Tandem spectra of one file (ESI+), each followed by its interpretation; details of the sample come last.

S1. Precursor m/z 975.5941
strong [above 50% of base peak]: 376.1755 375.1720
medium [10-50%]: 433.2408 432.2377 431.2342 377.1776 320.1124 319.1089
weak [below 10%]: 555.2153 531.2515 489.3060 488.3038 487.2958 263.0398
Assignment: Best ion formula, uncertain: C58H87O8P2+. What was isolated is the M+2 isotope of that ion. Elutes at 13.2 min.

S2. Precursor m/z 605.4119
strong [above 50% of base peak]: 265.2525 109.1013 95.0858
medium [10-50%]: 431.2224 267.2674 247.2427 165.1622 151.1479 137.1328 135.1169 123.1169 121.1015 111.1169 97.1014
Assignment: Fragments with one fitting formula: 151.1479 C11H19+, 137.1328 C10H17+, 135.1169 C10H15+, 123.1169 C9H15+, 121.1015 C9H13+, 111.1169 C8H15+, 109.1013 C8H13+, 97.1014 C7H13+, 95.0858 C7H11+. Elutes at 13.7 min.

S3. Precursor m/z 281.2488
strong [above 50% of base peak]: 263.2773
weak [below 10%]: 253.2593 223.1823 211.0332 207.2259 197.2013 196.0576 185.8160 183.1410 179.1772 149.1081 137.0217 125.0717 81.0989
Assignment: Ion formula C18H33O2+; adduct and structure open. This scan alone may not settle the call. Much of the strong signal is not assigned to this ion. Elutes at 13.7 min.

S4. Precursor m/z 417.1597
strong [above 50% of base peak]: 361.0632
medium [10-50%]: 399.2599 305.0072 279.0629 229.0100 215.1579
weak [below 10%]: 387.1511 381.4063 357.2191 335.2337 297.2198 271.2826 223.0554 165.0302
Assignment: Best ion formula, uncertain: C19H31O6P2+. This scan alone may not settle the call. Much of the strong signal is not assigned to this ion. Elutes at 14.0 min.

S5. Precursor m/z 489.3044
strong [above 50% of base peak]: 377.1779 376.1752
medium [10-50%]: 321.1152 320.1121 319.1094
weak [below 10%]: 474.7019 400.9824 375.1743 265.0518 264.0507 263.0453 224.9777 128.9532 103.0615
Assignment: Best ion formula, uncertain: C29H44O4P+. What was isolated is the M+2 isotope of that ion. Elutes at 14.1 min.

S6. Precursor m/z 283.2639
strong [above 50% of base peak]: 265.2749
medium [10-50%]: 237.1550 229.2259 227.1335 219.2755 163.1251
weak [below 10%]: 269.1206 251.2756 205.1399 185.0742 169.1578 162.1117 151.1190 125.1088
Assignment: Ion formula C18H35O2+; adduct and structure open. This scan alone may not settle the call. Elutes at 14.1 min.

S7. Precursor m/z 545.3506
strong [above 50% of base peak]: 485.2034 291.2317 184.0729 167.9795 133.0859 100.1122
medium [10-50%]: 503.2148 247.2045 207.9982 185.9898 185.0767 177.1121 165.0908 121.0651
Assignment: Fragments with one fitting formula: 133.0859 C6H13O3+, 121.0651 C8H9O+, 100.1122 C6H14N+. Often a marker: 133.0859 (polyethylene glycol unit); isomers are possible. Elutes at 14.1 min.

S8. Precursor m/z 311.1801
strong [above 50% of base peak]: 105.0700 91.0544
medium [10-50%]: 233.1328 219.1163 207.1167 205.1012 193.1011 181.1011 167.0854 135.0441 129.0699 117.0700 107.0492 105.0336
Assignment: Best ion formula, uncertain: C24H23+. Elutes at 14.4 min.
Annotated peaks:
  233.1328: C18H17+ loss of C6H6
  219.1163: C17H15+ loss of C7H8
  207.1167: C16H15+
  205.1012: C16H13+
  193.1011: C15H13+
  181.1011: C14H13+
  167.0854: C13H11+
  129.0699: C10H9+
  117.0700: C9H9+
  105.0700: C8H9+
  91.0544: C7H7+

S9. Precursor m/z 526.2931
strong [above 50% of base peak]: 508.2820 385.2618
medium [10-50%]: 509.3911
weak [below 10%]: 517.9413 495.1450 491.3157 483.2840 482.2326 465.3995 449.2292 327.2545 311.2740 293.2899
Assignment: Probably LPE 22:6, C27H44NO7P, as [M+H]+. This scan alone may not settle the call. Elutes at 14.7 min.
Annotated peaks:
  508.2820: C27H43NO6P+ loss of H2O
  385.2618: C24H35NO3+•

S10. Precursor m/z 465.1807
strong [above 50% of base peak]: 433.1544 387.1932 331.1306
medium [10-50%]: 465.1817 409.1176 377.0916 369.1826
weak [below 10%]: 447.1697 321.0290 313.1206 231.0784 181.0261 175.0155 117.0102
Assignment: Neutral losses: CH4O to 433.1544, C4H8 to 409.1176. Ranked ion formulas (unconfirmed): C20H35O8P2+, score 0.62. Top candidate: [M+H]+ of C20H34O8P2. Assuming C20H35O8P2+: peaks explained: 447.1697 C20H33O7P2+, 433.1544 C19H31O7P2+, 409.1176 C16H27O8P2+, 377.0916 C15H23O7P2+, 369.1826 C19H30O5P+, 321.0290 C11H15O7P2+, 313.1206 C15H22O5P+, 181.0261 C5H10O5P+. Elutes at 14.9 min.

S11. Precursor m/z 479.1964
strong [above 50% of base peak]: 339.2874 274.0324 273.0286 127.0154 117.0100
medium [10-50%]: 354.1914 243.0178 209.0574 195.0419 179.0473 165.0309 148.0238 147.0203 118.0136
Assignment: C21H37O8P2+; most likely C21H36O8P2 as [M+H]+. No structure assigned. This scan alone may not settle the call. Elutes at 14.9 min.
Annotated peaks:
  273.0286: C7H15O7P2+
  243.0178: C6H13O6P2+
  209.0574: C7H14O5P+
  195.0419: C6H12O5P+
  179.0473: C6H12O4P+
  165.0309: C5H10O4P+
  147.0203: C5H8O3P+
  127.0154: C2H8O4P+
Ranked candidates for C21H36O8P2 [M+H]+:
  10% COP(=O)(OC)OCC1(CO)COP(Oc2ccc(C(C)(C)C)cc2C(C)(C)C)OC1 (in silico)
  90% something else

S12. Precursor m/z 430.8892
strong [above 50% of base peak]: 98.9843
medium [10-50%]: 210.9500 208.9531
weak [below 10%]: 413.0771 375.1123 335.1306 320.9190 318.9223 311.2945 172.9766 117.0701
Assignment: Reads as inorganic or metal-containing ion. Elutes at 15.3 min.

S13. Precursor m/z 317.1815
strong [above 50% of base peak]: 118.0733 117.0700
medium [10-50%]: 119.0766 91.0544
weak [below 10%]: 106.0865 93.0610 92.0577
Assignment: Fragments with one fitting formula: 117.0700 C9H9+, 91.0544 C7H7+. Elutes at 15.3 min.

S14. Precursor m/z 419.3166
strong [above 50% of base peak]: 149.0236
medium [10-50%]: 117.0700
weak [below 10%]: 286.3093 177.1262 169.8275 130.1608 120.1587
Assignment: C26H43O4+; most likely C26H42O4 as [M+H]+. No structure assigned. Elutes at 15.6 min.
Annotated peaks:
  149.0236: C8H5O3+
  117.0700: C9H9+
Ranked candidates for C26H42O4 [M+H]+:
  21% Diisononyl phthalate, CC(C)CCCCCCOC(=O)c1ccccc1C(=O)OCCCCCCC(C)C
  5% Octyl decyl phthalate, CCCCCCCCCCOC(=O)c1ccccc1C(=O)OCCCCCCCC
  3% Dinonyl phthalate, CCCCCCCCCOC(=O)c1ccccc1C(=O)OCCCCCCCCC
  3% Di(2-nonyl) phthalate, CCCCCCCC(C)OC(=O)c1ccccc1C(=O)OC(C)CCCCCCC
  68% something else

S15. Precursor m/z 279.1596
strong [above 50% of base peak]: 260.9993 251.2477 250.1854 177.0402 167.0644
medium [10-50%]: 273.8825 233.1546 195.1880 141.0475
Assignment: Ion formula C16H23O4+; adduct and structure open. This scan alone may not settle the call. Elutes at 15.7 min.

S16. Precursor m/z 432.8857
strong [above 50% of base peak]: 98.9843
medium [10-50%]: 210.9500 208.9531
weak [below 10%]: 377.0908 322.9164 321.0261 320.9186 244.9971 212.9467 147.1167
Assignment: Reads as inorganic or metal-containing ion. Elutes at 15.7 min.

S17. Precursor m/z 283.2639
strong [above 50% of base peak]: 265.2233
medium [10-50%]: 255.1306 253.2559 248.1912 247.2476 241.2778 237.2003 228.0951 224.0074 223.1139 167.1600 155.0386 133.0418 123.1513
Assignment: Ion formula C18H35O2+; adduct and structure open. This scan alone may not settle the call. Much of the strong signal is not assigned to this ion. Elutes at 15.7 min.

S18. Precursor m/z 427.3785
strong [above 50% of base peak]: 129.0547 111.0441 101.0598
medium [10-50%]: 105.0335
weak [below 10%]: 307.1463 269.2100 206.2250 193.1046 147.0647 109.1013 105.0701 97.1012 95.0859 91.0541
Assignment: C26H51O4+; most likely C26H50O4 as [M+H]+. No structure assigned. Elutes at 15.7 min.
Annotated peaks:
  147.0647: C6H11O4+
  129.0547: C6H9O3+
  111.0441: C6H7O2+
  109.1013: C8H13+
  105.0701: C8H9+
  105.0335: C7H5O+
  101.0598: C5H9O2+
  91.0541: C7H7+
Ranked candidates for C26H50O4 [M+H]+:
  21% bis(8-methylnonyl) hexanedioate, CC(C)CCCCCCCOC(=O)CCCCC(=O)OCCCCCCCC(C)C
  8% didecyl hexanedioate, CCCCCCCCCCOC(=O)CCCCC(=O)OCCCCCCCCCC
  3% bis(5-methyl-2-propan-2-ylhexyl) hexanedioate, CC(C)CCC(COC(=O)CCCCC(=O)OCC(CCC(C)C)C(C)C)C(C)C
  68% something else

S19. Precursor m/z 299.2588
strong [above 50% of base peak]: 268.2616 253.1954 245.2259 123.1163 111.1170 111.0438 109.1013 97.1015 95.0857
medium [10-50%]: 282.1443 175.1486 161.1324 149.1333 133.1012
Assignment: Best ion formula, uncertain: C18H35O3+. Elutes at 15.8 min.
Annotated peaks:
  245.2259: C18H29+ loss of 3 H2O
  161.1324: C12H17+
  149.1333: C11H17+
  133.1012: C10H13+
  123.1163: C9H15+
  111.1170: C8H15+
  111.0438: C6H7O2+
  109.1013: C8H13+
  97.1015: C7H13+
  95.0857: C7H11+

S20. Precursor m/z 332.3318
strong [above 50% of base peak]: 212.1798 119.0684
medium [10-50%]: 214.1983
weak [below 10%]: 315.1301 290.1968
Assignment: Best ion formula, uncertain: C23H42N+. Elutes at 15.8 min.

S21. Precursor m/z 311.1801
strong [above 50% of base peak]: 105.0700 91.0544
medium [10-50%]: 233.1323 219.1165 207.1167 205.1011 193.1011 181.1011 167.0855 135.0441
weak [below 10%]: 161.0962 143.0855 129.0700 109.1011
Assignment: Best ion formula, uncertain: C24H23+. Elutes at 16.0 min.
Annotated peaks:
  233.1323: C18H17+ loss of C6H6
  219.1165: C17H15+ loss of C7H8
  207.1167: C16H15+
  205.1011: C16H13+
  193.1011: C15H13+
  181.1011: C14H13+
  167.0855: C13H11+
  143.0855: C11H11+
  129.0700: C10H9+
  109.1011: C8H13+
  105.0700: C8H9+
  91.0544: C7H7+

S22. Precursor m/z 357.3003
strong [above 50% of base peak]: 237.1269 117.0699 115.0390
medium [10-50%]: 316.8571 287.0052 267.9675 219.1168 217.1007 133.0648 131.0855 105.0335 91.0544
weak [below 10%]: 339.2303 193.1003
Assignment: Best ion formula, uncertain: C21H41O4+. Likely class: Fatty Acyls. This scan alone may not settle the call. Elutes at 16.1 min.
Annotated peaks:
  133.0648: C9H9O+
  131.0855: C10H11+
  117.0699: C9H9+
  115.0390: C5H7O3+
  105.0335: C7H5O+
  91.0544: C7H7+

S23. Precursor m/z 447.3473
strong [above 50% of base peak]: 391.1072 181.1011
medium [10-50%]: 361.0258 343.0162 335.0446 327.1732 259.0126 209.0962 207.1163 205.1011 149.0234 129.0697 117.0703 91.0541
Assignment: Best ion formula, uncertain: C28H47O4+. Elutes at 16.1 min.
Annotated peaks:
  209.0962: C15H13O+
  207.1163: C16H15+
  205.1011: C16H13+
  181.1011: C14H13+
  149.0234: C8H5O3+
  129.0697: C10H9+
  117.0703: C9H9+
  91.0541: C7H7+

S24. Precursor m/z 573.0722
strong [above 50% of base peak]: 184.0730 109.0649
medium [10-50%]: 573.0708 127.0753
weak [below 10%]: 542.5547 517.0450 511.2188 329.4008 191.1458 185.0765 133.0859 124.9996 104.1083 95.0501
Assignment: Fragments with one fitting formula: 127.0753 C7H11O2+, 109.0649 C7H9O+. Elutes at 16.2 min.

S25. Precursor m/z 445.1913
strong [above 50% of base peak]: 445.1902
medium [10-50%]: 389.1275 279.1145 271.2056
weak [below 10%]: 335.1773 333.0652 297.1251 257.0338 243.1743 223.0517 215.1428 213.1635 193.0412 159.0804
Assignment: Neutral losses: C4H8 to 389.1275. Ranked ion formulas (unconfirmed): C21H35O6P2+, score 0.19. Elutes at 16.3 min.

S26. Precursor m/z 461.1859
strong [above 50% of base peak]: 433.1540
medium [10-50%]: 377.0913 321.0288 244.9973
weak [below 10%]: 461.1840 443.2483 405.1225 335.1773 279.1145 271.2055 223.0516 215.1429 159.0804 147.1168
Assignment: Best ion formula, uncertain: C21H35O7P2+. Another ion of the same compound would help confirm this. Elutes at 16.5 min.
Annotated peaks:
  461.1840: C21H35O7P2+ precursor
  433.1540: C19H31O7P2+ loss of C2H4
  405.1225: C17H27O7P2+ loss of C4H8
  377.0913: C15H23O7P2+ loss of C6H12
  321.0288: C11H15O7P2+
  279.1145: C15H20O3P+
  271.2055: C19H27O+
  244.9973: C5H11O7P2+
  223.0516: C11H12O3P+
  215.1429: C15H19O+
  147.1168: C11H15+

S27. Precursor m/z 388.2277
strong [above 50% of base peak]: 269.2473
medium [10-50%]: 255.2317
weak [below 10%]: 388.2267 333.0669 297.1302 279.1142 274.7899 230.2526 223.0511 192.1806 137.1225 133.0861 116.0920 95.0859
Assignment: Fragments with one fitting formula: 133.0861 C6H13O3+. Ranked ion formulas (unconfirmed): C18H34N3O4S+, score 0.09. Elutes at 16.5 min.

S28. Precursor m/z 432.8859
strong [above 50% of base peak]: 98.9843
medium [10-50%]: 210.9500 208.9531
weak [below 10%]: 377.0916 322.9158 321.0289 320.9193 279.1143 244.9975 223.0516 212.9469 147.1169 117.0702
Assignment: Reads as inorganic or metal-containing ion. Elutes at 16.8 min.

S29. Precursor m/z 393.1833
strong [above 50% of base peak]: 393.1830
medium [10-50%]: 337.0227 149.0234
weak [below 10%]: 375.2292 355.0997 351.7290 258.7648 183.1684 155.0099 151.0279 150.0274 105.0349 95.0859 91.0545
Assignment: Fragments with one fitting formula: 95.0859 C7H11+, 91.0545 C7H7+. Often a marker: 91.0545 (benzyl or tropylium); isomers are possible. Elutes at 16.8 min.

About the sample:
Organism: Homo sapiens
Acquired on: LTQ Orbitrap Velos
Study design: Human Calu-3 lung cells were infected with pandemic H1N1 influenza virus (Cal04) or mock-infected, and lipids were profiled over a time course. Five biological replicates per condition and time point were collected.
Strain: Calu-3
Method: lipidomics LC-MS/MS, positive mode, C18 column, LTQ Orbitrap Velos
Material: cultured lung cells, lipid extract
Time: 0 h
Extract: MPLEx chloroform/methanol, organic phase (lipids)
Treatment: mock infection
Dataset: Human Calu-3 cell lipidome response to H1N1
Tags: omics, lipidomics, H7N9
